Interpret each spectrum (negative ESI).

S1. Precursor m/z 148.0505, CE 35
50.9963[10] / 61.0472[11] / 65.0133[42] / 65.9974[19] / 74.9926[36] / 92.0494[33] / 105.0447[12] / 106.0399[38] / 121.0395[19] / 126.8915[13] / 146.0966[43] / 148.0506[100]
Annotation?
Precursor loses HCN to 121.0395, C2H2O to 106.0399. Small ions: 106.0399 C5H4N3-, 105.0447 C6H5N2-, 92.0494 C6H6N-. No confident formula. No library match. The spectrum may be mixed. Observed at 481 s.

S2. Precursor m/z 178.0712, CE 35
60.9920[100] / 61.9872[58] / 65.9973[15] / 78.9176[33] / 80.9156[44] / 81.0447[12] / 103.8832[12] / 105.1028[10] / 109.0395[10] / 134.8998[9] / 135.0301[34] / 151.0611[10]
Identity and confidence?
Small ions: 151.0611 C6H7N4O-, 135.0301 C5H3N4O-, 109.0395 C5H5N2O-, 81.0447 C4H5N2-. No confident formula. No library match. Observed at 483 s.

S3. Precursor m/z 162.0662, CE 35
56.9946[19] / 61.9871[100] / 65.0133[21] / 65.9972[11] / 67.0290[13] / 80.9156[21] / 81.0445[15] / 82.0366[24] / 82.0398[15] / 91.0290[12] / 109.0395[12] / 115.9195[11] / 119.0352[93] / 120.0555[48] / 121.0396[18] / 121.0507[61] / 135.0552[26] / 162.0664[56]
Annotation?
Precursor loses HCN to 135.0552, C2H2O to 120.0555. Small ions: 121.0507 C5H5N4-, 120.0555 C6H6N3-, 119.0352 C5H3N4-, 109.0395 C5H5N2O-, 91.0290 C5H3N2-, 82.0398 C3H4N3-, 81.0445 C4H5N2-, 67.0290 C3H3N2-. No confident formula. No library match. Observed at 484 s.

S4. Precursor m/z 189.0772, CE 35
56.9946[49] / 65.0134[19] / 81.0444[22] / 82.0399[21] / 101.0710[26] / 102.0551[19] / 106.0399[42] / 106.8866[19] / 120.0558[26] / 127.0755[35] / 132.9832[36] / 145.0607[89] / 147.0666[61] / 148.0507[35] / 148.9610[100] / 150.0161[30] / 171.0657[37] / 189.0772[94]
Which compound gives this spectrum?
Precursor loses H2O to 171.0657, C2H2O to 147.0666. Small ions: 127.0755 C7H11O2-, 106.0399 C5H4N3-, 101.0710 C4H9N2O-, 82.0399 C3H4N3-, 81.0444 C4H5N2-. No confident formula. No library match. Observed at 484 s.

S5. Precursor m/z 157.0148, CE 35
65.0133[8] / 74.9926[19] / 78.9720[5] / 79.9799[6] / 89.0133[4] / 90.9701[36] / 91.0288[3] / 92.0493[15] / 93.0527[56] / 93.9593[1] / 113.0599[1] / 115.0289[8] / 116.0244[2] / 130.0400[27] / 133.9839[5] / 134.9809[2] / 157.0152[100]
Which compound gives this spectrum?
Small ions: 92.0493 C6H6N-, 91.0288 C5H3N2-. No confident formula. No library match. The spectrum may be mixed. Observed at 486 s.

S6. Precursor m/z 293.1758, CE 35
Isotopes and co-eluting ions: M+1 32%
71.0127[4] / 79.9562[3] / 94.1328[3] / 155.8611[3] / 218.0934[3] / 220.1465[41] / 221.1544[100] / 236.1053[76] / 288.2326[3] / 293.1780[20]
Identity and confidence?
Composition C17H25O4-; not identified further. This scan alone may not settle the call. Observed at 486 s.

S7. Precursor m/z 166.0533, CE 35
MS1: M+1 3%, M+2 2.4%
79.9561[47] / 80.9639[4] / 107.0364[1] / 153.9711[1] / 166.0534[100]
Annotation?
Likely inorganic or metal-containing ion. This scan alone may not settle the call. (p = 0.78). Observed at 487 s.

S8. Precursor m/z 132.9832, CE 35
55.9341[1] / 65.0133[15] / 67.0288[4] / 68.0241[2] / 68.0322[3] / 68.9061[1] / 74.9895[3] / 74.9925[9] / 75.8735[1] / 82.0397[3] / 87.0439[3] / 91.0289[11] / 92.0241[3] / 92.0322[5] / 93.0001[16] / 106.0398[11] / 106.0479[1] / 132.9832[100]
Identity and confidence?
No confident formula. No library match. The spectrum may be mixed. Observed at 487 s.

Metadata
MS platform: Q Exactive
Preparation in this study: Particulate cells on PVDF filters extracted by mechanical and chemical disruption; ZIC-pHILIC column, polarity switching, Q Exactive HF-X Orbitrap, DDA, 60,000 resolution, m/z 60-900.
This injection: method: HILIC negative mode DDA; setting: Puget Sound seawater, 8 m depth, summer; time: 48 hours; latitude and longitude as deposited: 48.15 N, 123.01 W; material: marine particulate matter on filter; dose: 90 nM; treatment: 13C7,15N-labelled homarine
Study: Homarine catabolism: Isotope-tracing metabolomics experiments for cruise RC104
